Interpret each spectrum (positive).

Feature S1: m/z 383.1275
56.892  47
69.034  992 [C4H5O+]
128.034  203 [C5H6NO3+]
146.045  253 [C5H8NO4+]
152.052  455 [C8H10NS+]
168.048  1000 [C8H10NOS+]
170.063  553 [C8H12NOS+]
176.052  91 [C10H10NS+]
178.017  116 [C5H8NO4S+]
194.063  887 [C10H12NOS+ (C7H11NO5 lost)]
214.071  69 [C9H12NO5+ (C8H11NOS lost)]
221.075  116 [C11H13N2OS+ (C6H10O5 lost)]
222.058  688 [C11H12NO2S+ (C6H11NO4 lost)]
238.090  267 [C12H16NO2S+ (C5H7NO4 lost)]
239.084  667 [C11H15N2O2S+ (C6H8O4 lost)]
246.937  68
279.080  159 [C13H15N2O3S+ (C4H8O3 lost)]
297.090  422 [C13H17N2O4S+ (C4H6O2 lost)]
316.961  69
Interpretation: Ion C17H23N2O6S+, likely [M+H]+ of C17H22N2O6S; structure open. Likely class: Carboxylic acids and derivatives. Elutes at 1621 s.

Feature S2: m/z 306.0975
60.026  31
66.898  36
84.996  38
101.023  120 [C4H5O3+]
142.049  45 [C6H8NO3+ (C9H8O3 lost)]
153.845  38
160.076  281 [C10H10NO+ (C5H6O5 lost)]
177.106  38
260.091  1000 [C14H14NO4+ (CH2O2 lost)]
270.085  60
288.095  49
Interpretation: Ion C15H16NO6+, likely [M+H]+ of C15H15NO6; structure open. Elutes at 1551 s.

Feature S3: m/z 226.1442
56.043  26
69.071  35 [C5H9+ (C7H11NO3 lost)]
91.883  39
117.081  41
138.091  174 [C8H12NO+ (C4H8O2 lost)]
147.180  30
166.087  35 [C9H12NO2+ (C3H8O lost)]
180.102  53 [C10H14NO2+ (C2H6O lost)]
180.138  43 [C11H18NO+ (CH2O2 lost)]
185.071  335
185.128  55
191.058  40
191.106  54 [C12H15O2+ (H2O + NH3 lost)]
208.133  512 [C12H18NO2+ (H2O lost)]
209.117  152 [C12H17O3+ (NH3 lost)]
226.143  1000 [C12H20NO3+ (precursor)]
Interpretation: Ion C12H20NO3+, likely [M+H]+ of C12H19NO3; structure open. Elutes at 1715 s.

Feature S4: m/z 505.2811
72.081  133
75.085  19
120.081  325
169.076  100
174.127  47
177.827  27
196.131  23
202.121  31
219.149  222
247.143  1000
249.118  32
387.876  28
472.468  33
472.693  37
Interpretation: Fragments with one fitting formula: 120.081 C8H10N+, 72.081 C4H10N+. Often a marker: 120.081 (phenylalanine immonium); isomers are possible. Elutes at 1532 s.

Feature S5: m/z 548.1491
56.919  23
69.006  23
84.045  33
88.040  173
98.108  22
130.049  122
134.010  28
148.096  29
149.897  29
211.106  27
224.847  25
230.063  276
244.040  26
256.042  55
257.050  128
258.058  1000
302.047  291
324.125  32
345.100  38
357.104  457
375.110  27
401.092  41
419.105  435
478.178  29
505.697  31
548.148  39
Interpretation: Mass differences fit C5H7NO3 to 419.105. Fragments with one fitting formula: 130.049 C5H8NO3+, 88.040 C3H6NO2+. Elutes at 1766 s.

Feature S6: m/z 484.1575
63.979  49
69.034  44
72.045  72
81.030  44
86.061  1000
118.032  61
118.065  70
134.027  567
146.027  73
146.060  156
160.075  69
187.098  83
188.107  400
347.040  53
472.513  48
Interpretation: Fragments with one fitting formula: 118.065 C8H8N+, 86.061 C4H8NO+, 72.045 C3H6NO+. Elutes at 1540 s.

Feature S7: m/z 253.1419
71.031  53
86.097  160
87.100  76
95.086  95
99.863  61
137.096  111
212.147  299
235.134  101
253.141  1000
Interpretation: Fragments with one fitting formula: 95.086 C7H11+, 86.097 C5H12N+. Often a marker: 86.097 (leucine or isoleucine immonium); isomers are possible. Elutes at 1573 s.

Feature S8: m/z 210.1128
67.968  54
83.034  50
91.883  108
96.045  168 [C5H6NO+ (C6H10O2 lost)]
110.024  342 [C5H4NO2+ (C6H12O lost)]
136.076  87 [C8H10NO+ (C3H6O2 lost)]
150.091  62 [C9H12NO+ (C2H4O2 lost)]
151.075  348 [C9H11O2+ (C2H5NO lost)]
164.107  1000 [C10H14NO+ (CH2O2 lost)]
174.091  247 [C11H12NO+ (2 H2O lost)]
192.102  283 [C11H14NO2+ (H2O lost)]
192.138  916
210.113  186 [C11H16NO3+ (precursor)]
Interpretation: Ion C11H16NO3+, likely [M+H]+ of C11H15NO3; structure open. Elutes at 1483 s.

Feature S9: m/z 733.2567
69.034  123 [C4H5O+]
84.951  72
91.883  70
125.123  67
130.050  105 [C5H8NO3+]
130.164  60
152.052  184 [C8H10NS+]
152.893  66
168.047  216 [C8H10NOS+]
170.063  111 [C8H12NOS+]
194.063  264 [C10H12NOS+]
222.057  268 [C11H12NO2S+]
238.089  283 [C12H16NO2S+]
239.084  1000
263.085  158
281.095  850
449.798  73
472.874  77
554.273  82
Interpretation: Ion C34H45N4O10S2+, likely [2M+H]+ of C17H22N2O5S; structure open. This ion alone may not settle the call. Elutes at 1673 s.

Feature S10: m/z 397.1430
69.034  629 [C4H5O+]
88.040  105 [C3H6NO2+]
101.887  62
118.851  58
142.050  77 [C6H8NO3+]
152.052  225 [C8H10NS+]
160.060  236 [C6H10NO4+]
168.047  632 [C8H10NOS+]
170.063  244 [C8H12NOS+]
192.032  72 [C6H10NO4S+]
194.063  573 [C10H12NOS+]
206.117  102 [C12H16NO2+ (C6H9NO4S lost)]
211.090  86
220.078  68 [C12H14NOS+ (C6H11NO5 lost)]
221.074  114 [C11H13N2OS+ (C7H12O5 lost)]
222.058  550 [C11H12NO2S+ (C7H13NO4 lost)]
238.089  275 [C12H16NO2S+ (C6H9NO4 lost)]
239.084  1000 [C11H15N2O2S+ (C7H10O4 lost)]
293.094  86
367.435  76
380.231  65
Interpretation: Ion C18H25N2O6S+, likely [M+H]+ of C18H24N2O6S; structure open. Elutes at 1687 s.

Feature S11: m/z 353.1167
69.034  1000 [C4H5O+]
84.015  46
86.866  45
94.029  94 [C5H4NO+]
130.065  68 [C9H8N+]
150.037  467 [C8H8NS+]
152.053  308 [C8H10NS+]
168.047  475 [C8H10NOS+ (C8H11NO4 lost)]
194.063  58 [C10H12NOS+ (C6H9NO4 lost)]
198.953  59
208.078  60 [C11H14NOS+ (C5H7NO4 lost)]
211.089  82 [C10H15N2OS+ (C6H6O4 lost)]
221.074  118 [C11H13N2OS+ (C5H8O4 lost)]
222.057  417 [C11H12NO2S+ (C5H9NO3 lost)]
236.074  92 [C12H14NO2S+ (C4H7NO3 lost)]
238.091  58 [C12H16NO2S+ (C4H5NO3 lost)]
239.084  79 [C11H15N2O2S+ (C5H6O3 lost)]
267.079  162 [C12H15N2O3S+ (C4H6O2 lost)]
320.786  61
Interpretation: Ion C16H21N2O5S+, likely [M+H]+ of C16H20N2O5S; structure open. Elutes at 1768 s.

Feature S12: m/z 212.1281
64.894  52
66.935  54
70.066  415 [C4H8N+ (C7H10O3 lost)]
71.069  146
86.097  483 [C5H12N+ (C6H6O3 lost)]
87.100  340
98.061  96 [C5H8NO+ (C6H10O2 lost)]
99.063  110
124.041  65
139.131  79
142.123  105 [C8H16NO+ (C3H2O2 lost)]
152.107  230 [C9H14NO+ (C2H4O2 lost)]
153.090  75 [C9H13O2+ (C2H5NO lost)]
156.158  79
170.117  1000 [C9H16NO2+ (C2H2O lost)]
171.112  129
184.152  245
195.121  60
Interpretation: Best ion formula, uncertain: C11H18NO3+. Elutes at 1491 s.

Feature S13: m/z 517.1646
83.059  53 [C4H7N2+]
130.049  76 [C5H8NO3+]
248.073  97 [C13H14NO2S+]
261.082  285
322.722  60
328.116  81
336.123  343 [C20H18NO4+ (C5H11NO4S lost)]
350.120  95
354.133  1000
368.133  89
384.127  59 [C21H22NO4S+ (C4H7NO4 lost)]
386.105  166
388.123  54
394.110  119 [C22H20NO4S+ (C3H9NO4 lost)]
412.121  251
428.829  56
465.705  61
Interpretation: Ion C25H29N2O8S+, likely [M+H]+ of C25H28N2O8S; structure open. Elutes at 1623 s.

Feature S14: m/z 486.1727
60.912  23
69.034  93 [C4H5O+]
76.022  154 [C2H6NS+]
86.061  1000 [C4H8NO+]
115.146  31
118.032  371 [C4H8NOS+]
144.048  113 [C6H10NOS+]
146.027  163 [C5H8NO2S+]
146.143  30
152.053  107 [C8H10NS+]
162.059  55 [C6H12NO2S+]
168.048  55 [C8H10NOS+]
170.063  337 [C8H12NOS+]
186.058  62 [C8H12NO2S+]
190.053  49 [C7H12NO3S+]
204.069  106 [C8H14NO3S+]
210.249  29
237.106  109
238.090  123 [C12H16NO2S+]
255.115  278
Interpretation: Best ion formula, uncertain: C21H32N3O6S2+. Elutes at 1679 s.

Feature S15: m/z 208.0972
52.894  22
84.960  39
91.884  45
120.081  1000 [C8H10N+ (C3H4O3 lost)]
134.060  45 [C8H8NO+ (C3H6O2 lost)]
134.096  124 [C9H12N+ (C2H2O3 lost)]
135.068  27
136.076  113 [C8H10NO+ (C3H4O2 lost)]
138.091  35
148.076  51 [C9H10NO+ (C2H4O2 lost)]
162.091  262 [C10H12NO+ (CH2O2 lost)]
164.107  37
166.086  334 [C9H12NO2+ (C2H2O lost)]
180.138  36
190.122  115
208.098  42 [C11H14NO3+ (precursor)]
Interpretation: [M+H]+ of C11H13NO3; probably N-acetylphenylalanine, CC(=O)NC(Cc1ccccc1)C(=O)O or a near isomer. Likely class: Carboxylic acids and derivatives. Elutes at 1658 s.
Structure candidates for C11H13NO3 [M+H]+, most likely first: 0.45 N-acetylphenylalanine, CC(=O)NC(Cc1ccccc1)C(=O)O; 0.55 none of these

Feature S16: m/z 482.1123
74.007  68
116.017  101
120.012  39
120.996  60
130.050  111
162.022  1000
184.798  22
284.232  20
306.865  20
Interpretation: Tentative formulas, best first: C21H24NO10S+ (score 0.42, explains 85%). Fragments with one fitting formula: 130.050 C5H8NO3+. Elutes at 1563 s.

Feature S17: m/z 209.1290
93.071  48 [C7H9+ (C4H8N2O2 lost)]
95.050  69 [C6H7O+ (C5H10N2O lost)]
95.086  45 [C7H11+ (C4H6N2O2 lost)]
99.026  32
99.044  33 [C5H7O2+ (C6H10N2 lost)]
108.045  37 [C6H6NO+ (C5H11NO lost)]
121.084  165
121.102  105 [C9H13+ (C2H4N2O2 lost)]
125.071  454 [C6H9N2O+ (C5H8O lost)]
145.100  47
153.066  145 [C7H9N2O2+ (C4H8 lost)]
163.112  44
167.091  52
173.133  36
177.031  36
191.106  52
209.128  1000 [C11H17N2O2+ (precursor)]
Interpretation: Best ion formula, uncertain: C11H17N2O2+. Elutes at 1631 s.

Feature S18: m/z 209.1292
85.065  59 [C5H9O+ (C6H8N2O lost)]
113.059  36 [C6H9O2+ (C5H8N2 lost)]
120.081  79 [C8H10N+ (C3H7NO2 lost)]
121.084  122
125.071  535 [C6H9N2O+ (C5H8O lost)]
126.055  36 [C6H8NO2+ (C5H9N lost)]
136.859  33
153.066  121 [C7H9N2O2+ (C4H8 lost)]
153.138  47 [C9H17N2+ (C2O2 lost)]
177.029  287
181.133  84 [C10H17N2O+ (CO lost)]
191.106  46
209.128  1000 [C11H17N2O2+ (precursor)]
Interpretation: Best ion formula, uncertain: C11H17N2O2+. Elutes at 1504 s.

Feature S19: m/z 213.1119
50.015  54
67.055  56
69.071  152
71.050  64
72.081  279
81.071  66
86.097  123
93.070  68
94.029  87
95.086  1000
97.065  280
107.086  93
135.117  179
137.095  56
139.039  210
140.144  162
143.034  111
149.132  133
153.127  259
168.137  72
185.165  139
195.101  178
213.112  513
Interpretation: Mass differences fit H2O to 195.101. Fragments with one fitting formula: 135.117 C10H15+, 107.086 C8H11+, 95.086 C7H11+, 93.070 C7H9+, 81.071 C6H9+, 72.081 C4H10N+, 69.071 C5H9+, 67.055 C5H7+. Elutes at 1580 s.

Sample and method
Sample origin: Streptomyces coelicolor
Mass spectrometer: Diones UltiMate 3000
Preparation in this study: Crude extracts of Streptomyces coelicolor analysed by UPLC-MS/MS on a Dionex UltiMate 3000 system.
Dataset: Streptomyces data August 2019
Tags: Streptomyces
